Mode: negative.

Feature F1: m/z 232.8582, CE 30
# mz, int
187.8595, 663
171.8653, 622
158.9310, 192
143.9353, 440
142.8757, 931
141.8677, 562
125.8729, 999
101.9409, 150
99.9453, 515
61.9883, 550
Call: Reads as inorganic or metal-containing ion. Confidence 0.80. Observed at 7.8 min.

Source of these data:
Species: Mus musculus
MS platform: Thermo Orbitrap Exploris 120
Preparation in this study: Ileal contents extracted with 80% methanol-water by vortex and ultrasonication at low temperature; ACQUITY UPLC HSS T3 column; Thermo Orbitrap Exploris 120, DDA, positive and negative HESI modes; QC injected periodically.
Time: 8 weeks
Strain: C57BL/6J
Dose: 24 mg/kg
Material: ileal contents
Extract: 80% methanol-water
Treatment: sodium fluoride (gavage)
Project: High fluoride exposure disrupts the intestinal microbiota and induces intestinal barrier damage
